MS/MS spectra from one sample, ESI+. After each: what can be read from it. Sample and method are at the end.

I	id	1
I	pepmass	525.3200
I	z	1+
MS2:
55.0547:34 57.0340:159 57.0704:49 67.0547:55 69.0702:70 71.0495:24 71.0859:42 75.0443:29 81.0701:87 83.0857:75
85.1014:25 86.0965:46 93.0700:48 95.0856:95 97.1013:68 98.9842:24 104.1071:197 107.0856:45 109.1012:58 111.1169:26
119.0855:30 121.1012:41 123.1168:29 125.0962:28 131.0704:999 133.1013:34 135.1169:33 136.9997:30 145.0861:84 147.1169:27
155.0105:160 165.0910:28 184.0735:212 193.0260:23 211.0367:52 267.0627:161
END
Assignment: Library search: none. No confident formula. Low-mass fragments fit 109.1012 C8H13+, 104.1071 C5H14NO+, 97.1013 C7H13+, 95.0856 C7H11+, 83.0857 C6H11+, 81.0701 C6H9+, 69.0702 C5H9+, 67.0547 C5H7+, 57.0340 C3H5O+. Possible markers: 104.1071 (choline). RT 330 s.

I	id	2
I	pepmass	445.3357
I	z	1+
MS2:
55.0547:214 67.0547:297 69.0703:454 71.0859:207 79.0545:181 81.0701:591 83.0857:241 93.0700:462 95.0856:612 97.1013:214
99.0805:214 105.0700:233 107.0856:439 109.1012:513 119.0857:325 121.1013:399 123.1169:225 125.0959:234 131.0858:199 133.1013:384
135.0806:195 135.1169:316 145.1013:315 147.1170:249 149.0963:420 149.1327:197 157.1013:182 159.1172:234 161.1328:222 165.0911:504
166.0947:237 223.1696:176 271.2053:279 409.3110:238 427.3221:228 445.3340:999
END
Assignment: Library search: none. Ranked ion formulas (unconfirmed): C22H45N4O5+ 0.14. Low-mass fragments fit 161.1328 C12H17+, 159.1172 C12H15+, 157.1013 C12H13+, 149.1327 C11H17+, 147.1170 C11H15+, 145.1013 C11H13+, 131.0858 C10H11+, 123.1169 C9H15+, 119.0857 C9H11+, 109.1012 C8H13+, 107.0856 C8H11+, 105.0700 C8H9+, 97.1013 C7H13+, 95.0856 C7H11+, 93.0700 C7H9+, 83.0857 C6H11+, 81.0701 C6H9+, 79.0545 C6H7+, 71.0859 C5H11+, 69.0703 C5H9+, 67.0547 C5H7+, 55.0547 C4H7+. RT 310 s.

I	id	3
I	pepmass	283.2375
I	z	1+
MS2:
55.0547:23 57.0704:104[C4H9+] 67.0547:38 69.0703:100[C5H9+] 71.0859:80[C5H11+] 79.0545:22 81.0701:74[C6H9+] 83.0857:50[C6H11+] 85.1013:45[C6H13+] 86.0966:139[C5H12N+]
93.0699:33 95.0856:65[C7H11+] 97.1013:31 107.0856:39 109.1013:36 121.1012:63 123.1168:23 135.1168:54 142.1591:210[C9H20N+] 149.1326:22
210.2218:999[C14H28N+] 211.2251:65 219.2109:40 237.2214:34 242.2843:275 255.2430:744[C15H31N2O+] 256.2462:54 283.2377:304[precursor]
END
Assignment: Best ion formula, uncertain: C16H31N2O2+. RT 320 s.

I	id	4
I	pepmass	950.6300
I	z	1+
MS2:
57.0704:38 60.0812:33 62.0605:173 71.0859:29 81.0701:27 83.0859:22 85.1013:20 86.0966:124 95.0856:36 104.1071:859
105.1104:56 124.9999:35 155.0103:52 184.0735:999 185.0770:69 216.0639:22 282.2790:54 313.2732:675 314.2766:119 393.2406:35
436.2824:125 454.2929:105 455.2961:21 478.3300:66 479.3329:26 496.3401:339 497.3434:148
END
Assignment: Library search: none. No confident formula. Low-mass fragments fit 104.1071 C5H14NO+, 86.0966 C5H12N+, 62.0605 C2H8NO+. Possible markers: 104.1071 (choline). RT 306 s.

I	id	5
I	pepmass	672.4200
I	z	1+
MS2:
57.0705:26 59.0497:33 67.0546:41[C5H7+] 69.0703:37 71.0859:31 81.0701:83[C6H9+] 83.0857:37 87.0442:66[C4H7O2+] 93.0701:44[C7H9+] 95.0856:96[C7H11+]
97.1013:33 107.0856:47[C8H11+] 109.1013:74[C8H13+] 119.0855:32 121.1013:48 122.0601:146[C7H8NO+] 123.1171:26 125.0963:29 126.0219:24 133.1013:40
134.0601:26 135.1168:64 142.0265:32 147.1170:73[C11H15+] 149.1327:34 152.0709:36 161.1328:64[C12H17+] 175.1484:31 188.0918:47[C8H14NO4+] 220.0373:999[C7H11NO5P+]
221.0407:25 250.0477:36 268.0580:174[C8H15NO7P+] 286.0684:225[C8H17NO8P+] 304.0788:147[C8H19NO9P+] 369.3518:67[C27H45+]
END
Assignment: Best ion formula, uncertain: C35H63NO9P+. RT 330 s.

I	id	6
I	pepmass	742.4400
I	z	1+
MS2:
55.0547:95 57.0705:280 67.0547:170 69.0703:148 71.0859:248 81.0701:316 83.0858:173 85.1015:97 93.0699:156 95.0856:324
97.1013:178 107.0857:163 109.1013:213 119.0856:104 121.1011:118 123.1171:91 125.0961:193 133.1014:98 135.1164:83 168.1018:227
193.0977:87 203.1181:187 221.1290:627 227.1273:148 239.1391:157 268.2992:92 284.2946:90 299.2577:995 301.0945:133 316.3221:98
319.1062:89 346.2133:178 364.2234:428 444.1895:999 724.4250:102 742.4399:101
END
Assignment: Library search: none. No confident formula. Low-mass fragments fit 123.1171 C9H15+, 119.0856 C9H11+, 109.1013 C8H13+, 107.0857 C8H11+, 97.1013 C7H13+, 95.0856 C7H11+, 93.0699 C7H9+, 85.1015 C6H13+, 83.0858 C6H11+, 81.0701 C6H9+, 71.0859 C5H11+, 69.0703 C5H9+, 67.0547 C5H7+, 57.0705 C4H9+, 55.0547 C4H7+. RT 316 s.

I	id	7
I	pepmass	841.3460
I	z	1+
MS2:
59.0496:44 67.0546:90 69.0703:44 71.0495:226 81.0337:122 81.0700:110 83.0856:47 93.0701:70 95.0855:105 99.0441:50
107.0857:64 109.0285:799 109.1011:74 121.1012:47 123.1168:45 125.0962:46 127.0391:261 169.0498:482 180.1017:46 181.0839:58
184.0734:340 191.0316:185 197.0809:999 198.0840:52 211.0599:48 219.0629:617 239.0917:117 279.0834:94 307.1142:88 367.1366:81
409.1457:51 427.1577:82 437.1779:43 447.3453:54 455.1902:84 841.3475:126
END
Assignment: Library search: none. No confident formula. Low-mass fragments fit 109.1011 C8H13+, 107.0857 C8H11+, 95.0855 C7H11+, 93.0701 C7H9+, 81.0700 C6H9+, 71.0495 C4H7O+, 67.0546 C5H7+. RT 333 s.

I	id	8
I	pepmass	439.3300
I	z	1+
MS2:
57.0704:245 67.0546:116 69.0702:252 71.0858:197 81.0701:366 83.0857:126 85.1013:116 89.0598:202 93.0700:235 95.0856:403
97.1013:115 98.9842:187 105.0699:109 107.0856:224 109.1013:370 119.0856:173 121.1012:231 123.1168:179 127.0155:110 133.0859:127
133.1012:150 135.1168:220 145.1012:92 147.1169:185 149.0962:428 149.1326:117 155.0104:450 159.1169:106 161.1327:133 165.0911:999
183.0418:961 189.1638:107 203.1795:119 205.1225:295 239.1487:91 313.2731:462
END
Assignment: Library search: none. No confident formula. Low-mass fragments fit 161.1327 C12H17+, 159.1169 C12H15+, 149.1326 C11H17+, 147.1169 C11H15+, 145.1012 C11H13+, 123.1168 C9H15+, 119.0856 C9H11+, 109.1013 C8H13+, 107.0856 C8H11+, 105.0699 C8H9+, 97.1013 C7H13+, 95.0856 C7H11+, 93.0700 C7H9+, 89.0598 C4H9O2+, 85.1013 C6H13+, 83.0857 C6H11+, 81.0701 C6H9+, 71.0858 C5H11+, 69.0702 C5H9+, 67.0546 C5H7+, 57.0704 C4H9+. Possible markers: 89.0598 (polyethylene glycol unit). RT 331 s.

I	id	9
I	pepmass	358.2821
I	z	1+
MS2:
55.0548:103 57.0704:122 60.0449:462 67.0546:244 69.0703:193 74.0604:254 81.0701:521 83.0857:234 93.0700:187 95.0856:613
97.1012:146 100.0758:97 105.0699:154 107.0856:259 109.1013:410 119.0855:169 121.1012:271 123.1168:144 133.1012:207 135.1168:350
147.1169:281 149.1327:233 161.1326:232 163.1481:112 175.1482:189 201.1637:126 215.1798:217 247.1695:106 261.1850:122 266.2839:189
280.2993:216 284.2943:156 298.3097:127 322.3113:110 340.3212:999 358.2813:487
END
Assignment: Best ion formula, uncertain: C24H37O2+. What was isolated is the M+1 isotope of that ion. RT 333 s.

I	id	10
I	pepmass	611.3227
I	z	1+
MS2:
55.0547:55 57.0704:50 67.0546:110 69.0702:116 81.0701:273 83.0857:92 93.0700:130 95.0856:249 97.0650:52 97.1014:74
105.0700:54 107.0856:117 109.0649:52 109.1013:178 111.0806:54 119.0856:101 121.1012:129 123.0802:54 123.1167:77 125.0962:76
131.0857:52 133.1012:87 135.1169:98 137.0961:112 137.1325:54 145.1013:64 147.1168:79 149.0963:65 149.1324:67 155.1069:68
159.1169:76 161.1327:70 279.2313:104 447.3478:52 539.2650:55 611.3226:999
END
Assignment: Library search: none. Ranked ion formulas (unconfirmed): C35H47O9+ 0.19. Low-mass fragments fit 161.1327 C12H17+, 159.1169 C12H15+, 149.1324 C11H17+, 147.1168 C11H15+, 145.1013 C11H13+, 137.1325 C10H17+, 131.0857 C10H11+, 123.1167 C9H15+, 119.0856 C9H11+, 109.1013 C8H13+, 107.0856 C8H11+, 105.0700 C8H9+, 97.1014 C7H13+, 95.0856 C7H11+, 93.0700 C7H9+, 83.0857 C6H11+, 81.0701 C6H9+, 69.0702 C5H9+, 67.0546 C5H7+, 57.0704 C4H9+, 55.0547 C4H7+. RT 335 s.

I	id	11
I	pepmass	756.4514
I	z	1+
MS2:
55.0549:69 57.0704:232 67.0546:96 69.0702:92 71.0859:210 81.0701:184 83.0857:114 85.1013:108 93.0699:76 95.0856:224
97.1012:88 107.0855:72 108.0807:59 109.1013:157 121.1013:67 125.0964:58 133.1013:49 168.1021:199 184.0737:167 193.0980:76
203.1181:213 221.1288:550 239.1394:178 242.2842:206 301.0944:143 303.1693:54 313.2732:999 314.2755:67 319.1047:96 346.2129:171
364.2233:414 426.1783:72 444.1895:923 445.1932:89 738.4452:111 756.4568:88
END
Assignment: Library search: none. No confident formula. Losses from the precursor: H2O to 738.4452. Low-mass fragments fit 125.0964 C8H13O+, 109.1013 C8H13+, 108.0807 C7H10N+, 107.0855 C8H11+, 97.1012 C7H13+, 95.0856 C7H11+, 93.0699 C7H9+, 85.1013 C6H13+, 83.0857 C6H11+, 81.0701 C6H9+, 71.0859 C5H11+, 69.0702 C5H9+, 67.0546 C5H7+, 57.0704 C4H9+, 55.0549 C4H7+. RT 323 s.

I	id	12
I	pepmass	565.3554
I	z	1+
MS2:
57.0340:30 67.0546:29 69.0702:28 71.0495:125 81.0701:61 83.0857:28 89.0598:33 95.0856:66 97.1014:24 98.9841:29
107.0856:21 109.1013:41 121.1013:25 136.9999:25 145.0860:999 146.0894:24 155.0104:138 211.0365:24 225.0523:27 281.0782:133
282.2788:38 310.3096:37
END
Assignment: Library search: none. No confident formula. Low-mass fragments fit 95.0856 C7H11+, 81.0701 C6H9+, 71.0495 C4H7O+. RT 345 s.

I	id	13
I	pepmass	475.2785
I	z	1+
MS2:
55.0548:157[C4H7+] 57.0340:130[C3H5O+] 57.0704:117[C4H9+] 67.0547:207[C5H7+] 69.0703:285[C5H9+] 71.0859:133[C5H11+] 79.0545:120[C6H7+] 81.0701:426[C6H9+] 83.0857:225[C6H11+] 93.0700:249[C7H9+]
95.0856:460[C7H11+] 97.1012:251[C7H13+] 98.9842:219 99.0805:154[C6H11O+] 105.0699:126[C8H9+] 107.0855:289[C8H11+] 109.1013:357[C8H13+] 119.0856:144[C9H11+] 121.1012:277 123.1169:178[C9H15+]
125.0961:246[C8H13O+] 133.1012:167 135.1168:198 136.9999:380 143.1067:176[C8H15O2+] 145.1014:116[C11H13+] 147.1170:136[C11H15+] 149.0962:329[C10H13O+] 149.1326:111[C11H17+] 151.0756:110[C9H11O2+]
155.0106:507 159.1169:106[C12H15+] 165.0912:999[C10H13O2+] 205.1224:212[C13H17O2+] 339.2903:222 447.3470:102
END
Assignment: Best ion formula, uncertain: C29H40NaO4+. Another ion of the same compound would help confirm this. RT 312 s.

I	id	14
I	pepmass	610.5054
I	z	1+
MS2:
55.0548:45[C4H7+] 57.0704:40[C4H9+] 60.0449:460[C2H6NO+] 67.0546:91[C5H7+] 69.0703:77[C5H9+] 71.0858:46[C5H11+] 79.0545:35 81.0701:181[C6H9+] 83.0858:80[C6H11+] 93.0700:66[C7H9+]
95.0856:197[C7H11+] 97.0649:33 97.1013:84[C7H13+] 105.0700:36 107.0856:62[C8H11+] 109.1013:113[C8H13+] 119.0858:47[C9H11+] 121.1012:75 123.0803:36 123.1168:46[C9H15+]
125.0962:61[C8H13O+] 126.0221:67 133.1012:53 135.1169:37 145.1016:36 147.1172:49[C11H15+] 151.1117:36 165.0915:33 254.2843:68[C17H36N+] 266.2836:79[C18H36N+]
284.2945:757[C18H38NO+] 285.2986:42 299.2581:70[C18H35O3+] 301.1540:40 302.3049:999[C18H40NO2+] 303.3085:70
END
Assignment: Tentatively CCCCCCCCCCCCCCCC(O)C(CO)NC(=O)CC=CCC1C(O)CC(O)C1C=CC(O)CCCCC or a related isomer (C36H67NO6, [M+H]+). RT 310 s.
Ranked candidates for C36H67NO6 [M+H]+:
- CCCCCCCCCCCCCCCC(O)C(CO)NC(=O)CC=CCC1C(O)CC(O)C1C=CC(O)CCCCC 65%
- not listed 35%

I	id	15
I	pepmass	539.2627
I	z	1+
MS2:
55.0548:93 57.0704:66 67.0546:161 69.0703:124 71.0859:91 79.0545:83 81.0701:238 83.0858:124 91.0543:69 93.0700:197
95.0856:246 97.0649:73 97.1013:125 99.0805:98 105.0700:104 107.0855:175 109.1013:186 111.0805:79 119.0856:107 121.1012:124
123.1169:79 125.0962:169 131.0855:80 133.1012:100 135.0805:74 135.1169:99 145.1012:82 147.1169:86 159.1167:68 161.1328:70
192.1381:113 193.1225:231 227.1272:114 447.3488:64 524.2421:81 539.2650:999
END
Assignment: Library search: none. Ranked ion formulas (unconfirmed): C31H39O8+ 0.30. Low-mass fragments fit 161.1328 C12H17+, 159.1167 C12H15+, 147.1169 C11H15+, 145.1012 C11H13+, 131.0855 C10H11+, 123.1169 C9H15+, 119.0856 C9H11+, 109.1013 C8H13+, 107.0855 C8H11+, 105.0700 C8H9+, 97.1013 C7H13+, 95.0856 C7H11+, 93.0700 C7H9+, 91.0543 C7H7+, 83.0858 C6H11+, 81.0701 C6H9+, 79.0545 C6H7+, 71.0859 C5H11+, 69.0703 C5H9+, 67.0546 C5H7+, 57.0704 C4H9+, 55.0548 C4H7+. Possible markers: 91.0543 (benzyl or tropylium). RT 312 s.

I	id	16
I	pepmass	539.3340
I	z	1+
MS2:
57.0340:46[C3H5O+] 57.0704:31 67.0546:27 69.0703:38 71.0495:132[C4H7O+] 71.0859:26 81.0701:44[C6H9+] 83.0857:42[C6H11+] 89.0598:37 93.0699:26
95.0856:45[C7H11+] 97.1012:41[C7H13+] 98.9843:26 109.1012:25 136.9998:28 145.0860:999[C7H13O3+] 146.0893:28 155.0105:146[C3H8O5P+] 159.1020:36 193.0258:22
211.0367:29 225.0523:25 264.2684:44 281.0781:136[C10H18O7P+]
END
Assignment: Best ion formula, uncertain: C26H52O9P+. RT 336 s.

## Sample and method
Organism or sample type: Homo sapiens
Mass spectrometer: Q Exactive
Clinical group: healthy
Material: feces
Method: C18 positive ESI, Q Exactive
Extract: ethanol-water (9:1)
Project: Amerindians UrbanizationGradient
Accession: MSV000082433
